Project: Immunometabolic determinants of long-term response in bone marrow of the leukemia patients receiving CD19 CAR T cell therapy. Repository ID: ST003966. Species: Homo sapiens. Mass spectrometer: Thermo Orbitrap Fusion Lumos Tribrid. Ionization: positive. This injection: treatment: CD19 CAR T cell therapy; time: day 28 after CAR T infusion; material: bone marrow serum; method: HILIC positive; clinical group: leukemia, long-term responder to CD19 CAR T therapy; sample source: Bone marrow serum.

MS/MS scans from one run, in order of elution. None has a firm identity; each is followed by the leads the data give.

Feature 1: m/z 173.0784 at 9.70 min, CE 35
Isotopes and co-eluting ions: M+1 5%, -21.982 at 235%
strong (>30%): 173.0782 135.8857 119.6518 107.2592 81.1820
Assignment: Composition C6H14NaO4+; not identified further. This ion alone may not settle the call. Some main peaks are unassigned, so the spectrum may be mixed.

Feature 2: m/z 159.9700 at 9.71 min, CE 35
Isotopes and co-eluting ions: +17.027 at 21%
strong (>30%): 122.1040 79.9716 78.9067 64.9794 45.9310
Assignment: Reads as inorganic or metal-containing ion.

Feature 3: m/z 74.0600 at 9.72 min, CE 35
strong (>30%): 74.0597 [precursor] 57.0333 [C3H5O+] 56.0492 [C3H6N+] 46.0649 [C2H8N+]
medium (5-30%): 70.7905 64.6776 62.7804 49.1972
Assignment: Likely formula C3H7NO ([M+H]+, ion C3H8NO+). The spectrum may be mixed.
Ranked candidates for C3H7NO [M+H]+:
  0.22 Aminoacetone, CC(=O)CN
  0.09 Propanamide, CCC(N)=O
  0.03 2-aminoprop-2-en-1-ol, C=C(N)CO
  0.66 something else

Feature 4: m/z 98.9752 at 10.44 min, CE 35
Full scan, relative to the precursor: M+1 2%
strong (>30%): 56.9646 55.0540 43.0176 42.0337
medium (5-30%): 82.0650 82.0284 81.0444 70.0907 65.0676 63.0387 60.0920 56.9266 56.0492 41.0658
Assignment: Mass differences fit C2H2O to 56.9646. Formula: undetermined. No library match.

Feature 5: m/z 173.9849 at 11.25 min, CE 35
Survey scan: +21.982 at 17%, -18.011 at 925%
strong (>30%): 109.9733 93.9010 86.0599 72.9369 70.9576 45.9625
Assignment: Reads as inorganic or metal-containing ion.

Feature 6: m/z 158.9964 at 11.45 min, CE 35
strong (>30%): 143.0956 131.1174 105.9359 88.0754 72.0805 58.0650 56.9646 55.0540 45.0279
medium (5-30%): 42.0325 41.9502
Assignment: Formula: undetermined. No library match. The spectrum may be mixed.

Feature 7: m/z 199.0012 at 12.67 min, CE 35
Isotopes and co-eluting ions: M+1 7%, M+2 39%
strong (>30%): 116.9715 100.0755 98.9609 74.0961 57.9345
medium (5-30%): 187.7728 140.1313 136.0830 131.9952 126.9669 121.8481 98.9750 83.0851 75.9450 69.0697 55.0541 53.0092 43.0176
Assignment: Reads as nickel adduct ion (NiC6H9N2O2+).

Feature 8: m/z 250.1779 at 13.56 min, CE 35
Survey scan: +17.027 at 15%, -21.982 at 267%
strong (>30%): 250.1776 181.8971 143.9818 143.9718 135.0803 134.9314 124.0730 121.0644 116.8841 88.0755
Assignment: Composition C13H25NNaO2+; not identified further. This ion alone may not settle the call.

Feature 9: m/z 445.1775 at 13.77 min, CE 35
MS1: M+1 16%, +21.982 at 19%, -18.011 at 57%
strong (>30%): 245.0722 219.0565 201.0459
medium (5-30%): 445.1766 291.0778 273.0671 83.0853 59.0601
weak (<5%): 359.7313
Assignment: Fragments with one fitting formula: 83.0853 C6H11+, 59.0601 C2H7N2+. Formula: undetermined. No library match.

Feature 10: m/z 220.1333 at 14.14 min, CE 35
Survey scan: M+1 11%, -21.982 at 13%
strong (>30%): 149.0956 [C10H13O+] 121.0643 [C8H9O+] 72.0441 [C3H6NO+]
medium (5-30%): 220.1336 [precursor] 159.1593 157.0756 134.0357 [C8H6O2+•] 131.0730 [C9H9N+•] 130.0646 [C9H8N+] 118.1347 109.0645 [C7H9O+] 73.9508 71.0872 56.9953 52.9773 48.0178
Assignment: Tentative composition C13H18NO2+.

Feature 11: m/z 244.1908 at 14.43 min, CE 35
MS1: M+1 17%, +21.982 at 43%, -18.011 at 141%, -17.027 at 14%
strong (>30%): 107.0853 [C8H11+] 95.0852 [C7H11+] 83.0852 [C6H11+] 81.0695 [C6H9+] 69.0696 [C5H9+] 67.0539 [C5H7+] 55.0540 [C4H7+]
medium (5-30%): 201.2018 163.1472 [C12H19+] 121.1006 [C9H13+] 119.8569 111.0805 [C7H11O+] 97.1009 [C7H13+] 93.0696 [C7H9+] 79.0543 [C6H7+] 72.0440 [C3H6NO+] 57.0697 [C4H9+] 55.0177 [C3H3O+]
Assignment: Likely formula C13H25NO3 ([M+H]+, ion C13H26NO3+).

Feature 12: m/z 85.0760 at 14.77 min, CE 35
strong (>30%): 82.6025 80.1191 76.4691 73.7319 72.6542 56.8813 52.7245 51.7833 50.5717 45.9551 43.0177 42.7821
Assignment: Composition C4H9N2+; not identified further. This scan alone may not settle the call. Some main peaks are unassigned, so the spectrum may be mixed.

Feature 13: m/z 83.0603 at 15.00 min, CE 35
strong (>30%): 42.0337 [C2H4N+]
medium (5-30%): 83.0600 [precursor]
Assignment: Composition C4H7N2+; not identified further. This scan alone may not settle the call.
